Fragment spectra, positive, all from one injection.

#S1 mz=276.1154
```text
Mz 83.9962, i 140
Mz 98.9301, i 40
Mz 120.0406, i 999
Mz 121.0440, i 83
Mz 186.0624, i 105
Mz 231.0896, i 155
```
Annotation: Formula: undetermined. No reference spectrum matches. Eluted at 93 s.

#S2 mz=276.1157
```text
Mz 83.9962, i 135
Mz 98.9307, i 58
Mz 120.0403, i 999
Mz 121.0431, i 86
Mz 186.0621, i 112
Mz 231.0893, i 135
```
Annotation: Formula: undetermined. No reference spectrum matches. Eluted at 96 s.

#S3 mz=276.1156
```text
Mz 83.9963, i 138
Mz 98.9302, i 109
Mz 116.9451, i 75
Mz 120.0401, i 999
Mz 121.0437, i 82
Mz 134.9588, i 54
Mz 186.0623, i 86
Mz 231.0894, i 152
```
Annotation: Formula: undetermined. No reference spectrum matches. Eluted at 97 s.

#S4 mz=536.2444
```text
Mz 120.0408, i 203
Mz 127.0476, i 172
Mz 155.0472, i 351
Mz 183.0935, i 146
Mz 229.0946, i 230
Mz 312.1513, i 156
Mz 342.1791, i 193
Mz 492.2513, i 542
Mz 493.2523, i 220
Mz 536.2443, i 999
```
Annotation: Neutral losses: CO2 to 492.2513. Tentative formulas, best first: C26H38N3O7S+, score 0.24. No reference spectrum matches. Eluted at 98 s.

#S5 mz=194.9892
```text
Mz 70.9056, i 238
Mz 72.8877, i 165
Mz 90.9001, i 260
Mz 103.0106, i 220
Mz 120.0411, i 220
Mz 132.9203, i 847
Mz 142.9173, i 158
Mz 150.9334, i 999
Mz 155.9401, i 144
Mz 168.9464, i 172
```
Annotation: Reads as inorganic or metal-containing ion. Eluted at 98 s.

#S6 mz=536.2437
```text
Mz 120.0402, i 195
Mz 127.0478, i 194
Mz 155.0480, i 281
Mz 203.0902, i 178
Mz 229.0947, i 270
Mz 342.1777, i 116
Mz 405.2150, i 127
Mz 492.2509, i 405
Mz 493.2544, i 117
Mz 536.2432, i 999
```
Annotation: Neutral losses: CO2 to 492.2509. Formula: undetermined. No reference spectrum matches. Eluted at 100 s.

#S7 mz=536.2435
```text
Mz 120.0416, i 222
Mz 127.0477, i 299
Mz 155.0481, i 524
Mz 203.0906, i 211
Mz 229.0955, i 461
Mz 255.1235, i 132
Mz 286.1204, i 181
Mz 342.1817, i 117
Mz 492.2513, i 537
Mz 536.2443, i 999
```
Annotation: Neutral losses: CO2 to 492.2513. Formula: undetermined. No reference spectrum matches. Eluted at 103 s.

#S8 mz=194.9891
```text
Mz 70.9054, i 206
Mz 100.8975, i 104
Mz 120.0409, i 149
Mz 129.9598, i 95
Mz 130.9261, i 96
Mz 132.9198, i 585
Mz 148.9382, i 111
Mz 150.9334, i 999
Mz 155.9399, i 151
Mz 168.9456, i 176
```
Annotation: Reads as inorganic or metal-containing ion. Eluted at 110 s.

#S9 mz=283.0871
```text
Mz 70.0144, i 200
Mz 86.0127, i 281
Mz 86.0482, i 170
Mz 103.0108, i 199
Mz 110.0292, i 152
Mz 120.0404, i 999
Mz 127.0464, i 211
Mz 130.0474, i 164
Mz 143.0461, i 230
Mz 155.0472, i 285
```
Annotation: Tentative formulas, best first: C11H15N4O3S+, score 0.16. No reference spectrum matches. Eluted at 116 s.

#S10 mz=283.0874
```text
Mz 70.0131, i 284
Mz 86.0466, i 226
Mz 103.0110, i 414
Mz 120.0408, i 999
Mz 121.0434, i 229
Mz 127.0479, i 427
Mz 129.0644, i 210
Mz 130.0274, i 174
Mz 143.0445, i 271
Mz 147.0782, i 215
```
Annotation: Low-mass fragments fit 143.0445 C5H7N2O3+. Formula: undetermined. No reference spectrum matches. Eluted at 118 s.

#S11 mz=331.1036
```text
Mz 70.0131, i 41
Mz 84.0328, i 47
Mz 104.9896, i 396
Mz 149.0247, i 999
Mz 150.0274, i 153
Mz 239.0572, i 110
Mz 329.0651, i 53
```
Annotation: [M+H]+ of C14H18O9; best candidate, uncertain: O=C(O)c1ccccc1C(=O)OCC(O)C(O)C(O)C(O)CO. Eluted at 122 s.
Fragment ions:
  149.0247 C8H5O3+
Candidates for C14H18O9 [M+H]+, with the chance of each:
  O=C(O)c1ccccc1C(=O)OCC(O)C(O)C(O)C(O)CO (63%)
  none of these (37%)

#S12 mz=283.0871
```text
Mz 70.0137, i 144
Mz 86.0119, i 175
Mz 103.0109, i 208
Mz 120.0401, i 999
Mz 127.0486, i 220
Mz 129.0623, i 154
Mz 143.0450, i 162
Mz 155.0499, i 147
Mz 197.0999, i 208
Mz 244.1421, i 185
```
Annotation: Tentative formulas, best first: C11H15N4O3S+, score 0.13. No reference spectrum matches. Eluted at 122 s.

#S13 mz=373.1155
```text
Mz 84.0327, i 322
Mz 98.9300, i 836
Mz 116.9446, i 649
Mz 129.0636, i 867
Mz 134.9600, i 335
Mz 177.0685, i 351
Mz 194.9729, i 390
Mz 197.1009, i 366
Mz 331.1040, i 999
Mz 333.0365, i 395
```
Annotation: Neutral losses: C2H2O to 331.1040. Formula: undetermined. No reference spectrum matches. Eluted at 124 s.

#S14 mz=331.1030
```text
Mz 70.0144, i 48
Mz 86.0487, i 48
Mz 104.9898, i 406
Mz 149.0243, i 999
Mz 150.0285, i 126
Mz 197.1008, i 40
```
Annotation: [M+H]+ of C14H18O9; best candidate, uncertain: O=C(O)c1ccccc1C(=O)OCC(O)C(O)C(O)C(O)CO. Eluted at 126 s.
Fragment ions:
  149.0243 C8H5O3+
Candidates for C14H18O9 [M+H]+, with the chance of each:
  O=C(O)c1ccccc1C(=O)OCC(O)C(O)C(O)C(O)CO (63%)
  none of these (37%)

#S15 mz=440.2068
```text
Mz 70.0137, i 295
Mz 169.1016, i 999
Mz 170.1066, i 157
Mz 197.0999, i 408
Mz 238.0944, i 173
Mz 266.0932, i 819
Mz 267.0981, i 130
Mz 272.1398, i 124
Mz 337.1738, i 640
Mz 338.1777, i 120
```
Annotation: Low-mass fragments fit 169.1016 C13H13+. Formula: undetermined. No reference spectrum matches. Eluted at 127 s.

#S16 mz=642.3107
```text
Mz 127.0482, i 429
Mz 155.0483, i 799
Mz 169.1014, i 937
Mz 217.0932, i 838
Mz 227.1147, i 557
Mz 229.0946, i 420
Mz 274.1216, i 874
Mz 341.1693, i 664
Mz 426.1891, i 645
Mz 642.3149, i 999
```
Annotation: Low-mass fragments fit 169.1014 C13H13+. Formula: undetermined. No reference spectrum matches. Eluted at 136 s.

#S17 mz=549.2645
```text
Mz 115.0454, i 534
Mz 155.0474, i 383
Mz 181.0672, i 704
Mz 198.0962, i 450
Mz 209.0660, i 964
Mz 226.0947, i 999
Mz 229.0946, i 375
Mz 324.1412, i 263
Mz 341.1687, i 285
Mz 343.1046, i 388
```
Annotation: Tentative formulas, best first: C28H41N2O7S+, score 0.09. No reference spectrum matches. Eluted at 145 s.

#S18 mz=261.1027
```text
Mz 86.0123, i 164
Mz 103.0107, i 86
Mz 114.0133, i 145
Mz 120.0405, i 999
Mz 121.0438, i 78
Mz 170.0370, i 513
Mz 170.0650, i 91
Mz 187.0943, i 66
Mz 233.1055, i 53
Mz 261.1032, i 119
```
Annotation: Neutral losses: C3H9NO2 to 170.0370. Tentative formulas, best first: C9H17N4O3S+, score 0.26. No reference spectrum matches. Eluted at 156 s.

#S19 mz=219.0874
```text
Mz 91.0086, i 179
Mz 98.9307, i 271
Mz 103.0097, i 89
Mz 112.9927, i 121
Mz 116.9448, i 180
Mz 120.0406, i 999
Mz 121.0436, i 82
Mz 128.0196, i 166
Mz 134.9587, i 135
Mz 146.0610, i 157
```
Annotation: Tentative formulas, best first: C9H15O6+, score 0.16. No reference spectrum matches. Eluted at 156 s.

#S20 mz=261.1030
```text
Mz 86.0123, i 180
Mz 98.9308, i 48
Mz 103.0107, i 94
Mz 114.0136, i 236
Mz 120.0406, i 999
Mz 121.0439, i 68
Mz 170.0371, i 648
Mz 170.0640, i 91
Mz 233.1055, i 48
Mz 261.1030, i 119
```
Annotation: Tentative formulas, best first: C9H17N4O3S+, score 0.12. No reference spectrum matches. Eluted at 159 s.

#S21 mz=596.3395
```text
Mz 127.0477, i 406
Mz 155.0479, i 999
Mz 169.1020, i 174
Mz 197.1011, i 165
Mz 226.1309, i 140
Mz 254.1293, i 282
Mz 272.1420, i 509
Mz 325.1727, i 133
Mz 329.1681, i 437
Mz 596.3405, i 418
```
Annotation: Low-mass fragments fit 169.1020 C13H13+. Formula: undetermined. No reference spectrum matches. Eluted at 167 s.

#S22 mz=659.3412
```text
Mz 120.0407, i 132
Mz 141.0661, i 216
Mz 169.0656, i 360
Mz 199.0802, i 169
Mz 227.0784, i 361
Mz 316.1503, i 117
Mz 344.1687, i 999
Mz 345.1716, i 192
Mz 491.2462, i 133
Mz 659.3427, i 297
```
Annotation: Tentative formulas, best first: C31H51N2O13+, score 0.26. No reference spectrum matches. Eluted at 187 s.

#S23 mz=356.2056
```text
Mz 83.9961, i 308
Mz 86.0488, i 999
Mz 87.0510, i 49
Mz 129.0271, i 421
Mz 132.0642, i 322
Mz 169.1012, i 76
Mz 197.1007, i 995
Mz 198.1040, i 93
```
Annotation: Low-mass fragments fit 169.1012 C13H13+, 132.0642 C5H10NO3+. Formula: undetermined. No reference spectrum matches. Eluted at 187 s.

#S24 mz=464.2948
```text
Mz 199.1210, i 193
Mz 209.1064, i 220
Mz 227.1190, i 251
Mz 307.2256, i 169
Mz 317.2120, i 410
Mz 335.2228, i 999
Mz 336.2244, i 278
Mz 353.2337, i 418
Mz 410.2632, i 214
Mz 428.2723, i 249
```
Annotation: Neutral losses: 2 H2O to 428.2723, 3 H2O to 410.2632. Tentative formulas, best first: C25H42N3O3S+, score 0.34. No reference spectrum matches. Eluted at 221 s.

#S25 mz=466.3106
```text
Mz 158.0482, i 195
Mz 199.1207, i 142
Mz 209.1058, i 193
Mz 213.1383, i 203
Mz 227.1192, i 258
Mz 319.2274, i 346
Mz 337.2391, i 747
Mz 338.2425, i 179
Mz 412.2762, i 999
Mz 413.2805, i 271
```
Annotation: Neutral losses: 3 H2O to 412.2762. Tentative formulas, best first: C25H44N3O3S+, score 0.08. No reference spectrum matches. Eluted at 236 s.

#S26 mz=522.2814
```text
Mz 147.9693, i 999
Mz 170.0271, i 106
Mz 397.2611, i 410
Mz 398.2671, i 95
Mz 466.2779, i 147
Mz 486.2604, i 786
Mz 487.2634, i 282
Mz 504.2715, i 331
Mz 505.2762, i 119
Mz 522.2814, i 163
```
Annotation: Neutral losses: H2O to 504.2715, 2 H2O to 486.2604. Formula: undetermined. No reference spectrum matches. Eluted at 238 s.

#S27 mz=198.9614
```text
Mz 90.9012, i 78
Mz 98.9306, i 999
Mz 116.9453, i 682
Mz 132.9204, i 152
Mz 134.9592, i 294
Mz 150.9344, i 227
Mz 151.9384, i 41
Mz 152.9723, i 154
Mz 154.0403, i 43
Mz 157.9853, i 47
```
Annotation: Reads as inorganic or metal-containing ion. Eluted at 244 s.

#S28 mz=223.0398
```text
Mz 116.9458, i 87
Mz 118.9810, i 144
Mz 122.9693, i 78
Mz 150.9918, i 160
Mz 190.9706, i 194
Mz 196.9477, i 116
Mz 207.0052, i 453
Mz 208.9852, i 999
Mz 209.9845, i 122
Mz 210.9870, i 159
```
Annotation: Reads as inorganic or metal-containing ion. Eluted at 245 s.

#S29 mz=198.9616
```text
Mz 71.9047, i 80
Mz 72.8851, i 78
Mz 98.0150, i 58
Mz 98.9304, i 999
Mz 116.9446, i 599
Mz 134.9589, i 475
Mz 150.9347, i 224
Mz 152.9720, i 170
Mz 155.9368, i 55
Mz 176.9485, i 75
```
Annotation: Reads as inorganic or metal-containing ion. Eluted at 250 s.

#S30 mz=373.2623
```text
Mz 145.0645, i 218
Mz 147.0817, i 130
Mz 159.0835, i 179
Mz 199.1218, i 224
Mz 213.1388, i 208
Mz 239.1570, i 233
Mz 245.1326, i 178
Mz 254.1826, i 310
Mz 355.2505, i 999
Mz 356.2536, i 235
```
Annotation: Neutral losses: H2O to 355.2505. Tentative formulas, best first: C18H37N4O2S+, score 0.22. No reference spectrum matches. Eluted at 252 s.

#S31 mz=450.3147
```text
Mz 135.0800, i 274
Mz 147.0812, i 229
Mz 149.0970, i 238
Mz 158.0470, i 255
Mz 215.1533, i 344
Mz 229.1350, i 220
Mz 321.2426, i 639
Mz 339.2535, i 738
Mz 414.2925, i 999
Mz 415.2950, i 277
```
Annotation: Neutral losses: 2 H2O to 414.2925. Low-mass fragments fit 149.0970 C10H13O+. Formula: undetermined. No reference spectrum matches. Eluted at 258 s.

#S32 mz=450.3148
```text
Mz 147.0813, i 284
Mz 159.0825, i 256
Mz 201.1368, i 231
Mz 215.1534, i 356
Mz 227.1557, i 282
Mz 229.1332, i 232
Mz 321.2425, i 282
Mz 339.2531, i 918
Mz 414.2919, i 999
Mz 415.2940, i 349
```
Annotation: Neutral losses: 2 H2O to 414.2919. Formula: undetermined. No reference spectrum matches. Eluted at 262 s.

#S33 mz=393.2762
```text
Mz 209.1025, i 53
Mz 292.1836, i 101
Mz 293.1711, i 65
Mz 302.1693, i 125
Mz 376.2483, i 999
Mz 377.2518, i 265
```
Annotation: Neutral losses: NH3 to 376.2483. Tentative formulas, best first: C22H37N2O4+, score 0.83. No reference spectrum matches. Eluted at 268 s.

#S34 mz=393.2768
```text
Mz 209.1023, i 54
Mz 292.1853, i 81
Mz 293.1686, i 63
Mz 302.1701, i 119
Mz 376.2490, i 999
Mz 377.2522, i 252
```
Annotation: Neutral losses: NH3 to 376.2490. Tentative formulas, best first: C20H38N2NaO4+, score 0.96. Top candidate: [M+Na]+ of C20H38N2O4. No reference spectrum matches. Eluted at 270 s.

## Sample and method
Source: Photobacterium galatheae
Acquired on: impact HD
Study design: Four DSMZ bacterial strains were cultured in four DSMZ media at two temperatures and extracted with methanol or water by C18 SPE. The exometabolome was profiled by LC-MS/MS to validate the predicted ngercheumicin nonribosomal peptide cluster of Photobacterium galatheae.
Sample metadata: setting: growth temperature 28 C; strain: DSM 100496; medium: DSMZ medium 1; extract: methanol
Dataset: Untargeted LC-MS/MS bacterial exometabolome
